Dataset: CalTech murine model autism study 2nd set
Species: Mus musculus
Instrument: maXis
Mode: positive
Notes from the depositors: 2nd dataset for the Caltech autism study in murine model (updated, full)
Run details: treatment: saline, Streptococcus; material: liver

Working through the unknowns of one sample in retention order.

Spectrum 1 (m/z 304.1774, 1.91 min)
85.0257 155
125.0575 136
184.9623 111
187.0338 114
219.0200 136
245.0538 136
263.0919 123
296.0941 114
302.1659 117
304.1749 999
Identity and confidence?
Tentative composition C15H22N5O2+. This spectrum alone may not be enough to confirm it.

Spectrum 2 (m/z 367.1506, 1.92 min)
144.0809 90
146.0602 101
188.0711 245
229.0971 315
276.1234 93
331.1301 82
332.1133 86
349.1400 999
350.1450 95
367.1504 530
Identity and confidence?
[M+H]+ of C17H22N2O7; probably 1-beta-D-Glucopyranosyl-L-tryptophan, NC(Cc1cn(C2OC(CO)C(O)C(O)C2O)c2ccccc12)C(=O)O or a near isomer. (p = 0.82).
Peak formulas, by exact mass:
- 144.0809 C10H10N+
- 146.0602 C9H8NO+
- 188.0711 C11H10NO2+ loss of C6H13NO5
- 229.0971 C13H13N2O2+ loss of C4H10O5
- 276.1234 C15H18NO4+ loss of C2H5NO3
- 331.1301 C17H19N2O5+ loss of 2 H2O
- 332.1133 C17H18NO6+ loss of H2O + NH3
- 349.1400 C17H21N2O6+ loss of H2O
- 367.1504 precursor
Candidates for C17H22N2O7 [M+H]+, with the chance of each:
- Tryptophan 2-C-mannoside, NC(Cc1c(C2OC(CO)C(O)C(O)C2O)[nH]c2ccccc12)C(=O)O: 0.30
- 1-beta-D-Glucopyranosyl-L-tryptophan, NC(Cc1cn(C2OC(CO)C(O)C(O)C2O)c2ccccc12)C(=O)O: 0.22
- O=C(O)C1Cc2c([nH]c3ccccc23)C(C(O)C(O)C(O)C(O)CO)N1: 0.03
- other: 0.45

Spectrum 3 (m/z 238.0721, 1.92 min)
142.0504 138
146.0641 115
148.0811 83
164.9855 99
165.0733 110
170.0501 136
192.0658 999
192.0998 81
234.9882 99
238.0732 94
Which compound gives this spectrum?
C11H12NO5+; most likely C11H11NO5 as [M+H]+. No structure assigned. (p = 0.78).
Peak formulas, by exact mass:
- 142.0504 C6H8NO3+ loss of C5H4O2
- 192.0658 C10H10NO3+ loss of CH2O2
- 238.0732 precursor

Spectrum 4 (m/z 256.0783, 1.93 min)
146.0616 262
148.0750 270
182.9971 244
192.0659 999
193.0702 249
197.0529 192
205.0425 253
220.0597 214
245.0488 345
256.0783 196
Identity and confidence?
No confident match or formula.

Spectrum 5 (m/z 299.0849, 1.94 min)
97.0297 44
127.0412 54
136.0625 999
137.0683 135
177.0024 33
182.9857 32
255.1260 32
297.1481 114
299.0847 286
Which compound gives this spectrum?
Formula candidates: C10H16N2NaO7+ (score 0.12, explains 61%).

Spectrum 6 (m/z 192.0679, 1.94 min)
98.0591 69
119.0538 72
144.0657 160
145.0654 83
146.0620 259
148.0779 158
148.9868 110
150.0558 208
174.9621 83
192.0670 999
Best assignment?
Mass differences fit CO2 to 148.0779, CH2O2 to 146.0620, CH4S to 144.0657. Small ions: 144.0657 C6H10NO3+.

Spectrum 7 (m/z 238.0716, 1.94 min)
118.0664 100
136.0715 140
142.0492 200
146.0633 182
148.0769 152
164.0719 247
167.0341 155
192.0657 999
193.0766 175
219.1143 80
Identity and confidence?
C11H12NO5+; most likely C11H11NO5 as [M+H]+. No structure assigned. (p = 0.83).
Peak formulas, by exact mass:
- 118.0664 C8H8N+ loss of C3H4O5
- 142.0492 C6H8NO3+ loss of C5H4O2
- 148.0769 C9H10NO+ loss of C2H2O4
- 164.0719 C9H10NO2+ loss of C2H2O3
- 167.0341 C8H7O4+ loss of C3H5NO
- 192.0657 C10H10NO3+ loss of CH2O2

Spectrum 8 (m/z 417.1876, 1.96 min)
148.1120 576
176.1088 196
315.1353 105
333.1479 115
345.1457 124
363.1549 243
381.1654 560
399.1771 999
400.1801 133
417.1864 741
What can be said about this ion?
Formula candidates: C18H29N2O9+ (score 0.74, explains 92%); C19H33N2O4S2+ (score 0.09, explains 92%). If right, neutral C18H28N2O9, [M+H]+. If C18H29N2O9+: peaks explained: 399.1771 C18H27N2O8+, 381.1654 C18H25N2O7+, 363.1549 C18H23N2O6+, 345.1457 C18H21N2O5+, 333.1479 C17H21N2O5+, 315.1353 C17H19N2O4+, 176.1088 C11H14NO+, 148.1120 C10H14N+. Mass differences fit H2O to 399.1771, 2 H2O to 381.1654, 3 H2O to 363.1549.

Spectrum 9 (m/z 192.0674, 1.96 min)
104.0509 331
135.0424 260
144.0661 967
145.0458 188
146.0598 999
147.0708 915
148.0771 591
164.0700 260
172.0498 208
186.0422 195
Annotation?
Mass differences fit CO2 to 148.0771. Small ions: 104.0509 C7H6N+.

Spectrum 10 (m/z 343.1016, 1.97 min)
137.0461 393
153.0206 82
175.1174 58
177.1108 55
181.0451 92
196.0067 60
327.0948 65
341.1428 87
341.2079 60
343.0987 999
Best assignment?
The ion is C13H20NaO9+. This ion alone may not settle the call.

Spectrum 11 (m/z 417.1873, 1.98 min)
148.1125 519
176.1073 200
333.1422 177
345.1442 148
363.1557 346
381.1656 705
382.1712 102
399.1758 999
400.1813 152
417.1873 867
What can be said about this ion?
Formula candidates: C22H29N2O4S+ (score 0.11, explains 100%). Mass differences fit H2O to 399.1758, 2 H2O to 381.1656, 3 H2O to 363.1557. Small ions: 148.1125 C10H14N+.

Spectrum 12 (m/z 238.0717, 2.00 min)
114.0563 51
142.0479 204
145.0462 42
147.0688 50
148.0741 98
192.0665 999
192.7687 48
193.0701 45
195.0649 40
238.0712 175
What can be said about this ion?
C11H12NO5+; most likely C11H11NO5 as [M+H]+. No structure assigned. (p = 0.80).
Peak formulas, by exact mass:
- 114.0563 C5H8NO2+ loss of C6H4O3
- 192.0665 C10H10NO3+ loss of CH2O2
- 238.0712 precursor

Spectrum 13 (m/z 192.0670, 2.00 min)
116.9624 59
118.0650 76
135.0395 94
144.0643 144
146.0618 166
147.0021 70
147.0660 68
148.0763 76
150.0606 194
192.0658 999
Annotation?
The ion is C10H10NO3+. A better scan would help confirm this.

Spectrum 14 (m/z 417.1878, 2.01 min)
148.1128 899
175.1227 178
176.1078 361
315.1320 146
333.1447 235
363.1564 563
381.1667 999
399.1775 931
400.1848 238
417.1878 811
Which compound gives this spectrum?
Mass differences fit H2O to 399.1775, 2 H2O to 381.1667, 3 H2O to 363.1564. Small ions: 148.1128 C10H14N+.

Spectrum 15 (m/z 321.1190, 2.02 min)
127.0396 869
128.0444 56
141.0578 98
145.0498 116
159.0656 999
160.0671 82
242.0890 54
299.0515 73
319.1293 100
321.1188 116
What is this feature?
C13H21O9+; most likely C13H20O9 as [M+H]+. No structure assigned. A better scan would help confirm this. (p = 0.75).
Peak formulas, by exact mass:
- 127.0396 C6H7O3+ loss of C7H14O6
- 145.0498 C6H9O4+ loss of C7H12O5
- 159.0656 C7H11O4+ loss of C6H10O5
- 321.1188 precursor
